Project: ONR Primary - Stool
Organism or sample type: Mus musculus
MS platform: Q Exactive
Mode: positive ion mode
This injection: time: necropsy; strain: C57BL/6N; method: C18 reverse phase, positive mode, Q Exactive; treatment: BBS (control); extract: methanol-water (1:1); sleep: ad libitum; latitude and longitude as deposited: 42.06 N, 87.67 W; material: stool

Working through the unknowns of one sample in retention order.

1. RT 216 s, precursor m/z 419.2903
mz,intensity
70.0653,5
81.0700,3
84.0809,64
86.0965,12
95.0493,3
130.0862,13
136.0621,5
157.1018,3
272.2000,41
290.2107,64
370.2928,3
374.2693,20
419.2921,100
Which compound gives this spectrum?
Mass differences fit CH3NO to 374.2693. Ranked ion formulas (unconfirmed): C24H39N2O4+ (score 0.88, explains 86%). Top candidate: [M+H]+ of C24H38N2O4. If C24H39N2O4+: main product ions: 374.2693 C23H36NO3+, 290.2107 C18H28NO2+, 272.2000 C18H26NO+, 157.1018 C12H13+, 130.0862 C6H12NO2+, 95.0493 C6H7O+, 86.0965 C5H12N+, 84.0809 C5H10N+, 81.0700 C6H9+, 70.0653 C4H8N+. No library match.

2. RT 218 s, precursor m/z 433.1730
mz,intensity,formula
54.9849,1,
67.0961,1,
67.9116,1,
70.0654,7,C4H8N+
81.0699,1,C6H9+
82.0651,1,C5H8N+
84.0808,18,C5H10N+
86.0966,4,C5H12N+
120.0806,1,C8H10N+
129.1021,1,C6H13N2O+
130.1220,2,C7H16NO+
132.0813,1,C9H10N+
178.0867,2,C10H12NO2+
184.9587,1,
263.1730,6,
286.2152,2,
304.2258,13,
369.2541,2,
387.2651,2,
388.2868,2,
404.2903,1,
433.1732,100,C23H26N2NaO5+ precursor
What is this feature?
Ion formula probably C23H26N2NaO5+. This scan alone may not settle the call. Estimated probability 0.69.

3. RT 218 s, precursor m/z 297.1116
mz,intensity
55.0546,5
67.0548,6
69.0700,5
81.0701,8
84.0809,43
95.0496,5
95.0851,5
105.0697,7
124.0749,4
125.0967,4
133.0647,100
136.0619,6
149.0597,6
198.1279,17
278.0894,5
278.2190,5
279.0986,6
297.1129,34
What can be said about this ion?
Small ions: 136.0619 C5H6N5+, 105.0697 C8H9+, 95.0496 C6H7O+, 84.0809 C5H10N+, 81.0701 C6H9+, 67.0548 C5H7+, 55.0546 C4H7+. Often a marker: 84.0809 (lysine or pipecolate immonium); isomers are possible. Ranked ion formulas (unconfirmed): C10H21N2O6S+ (score 0.16, explains 74%). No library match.
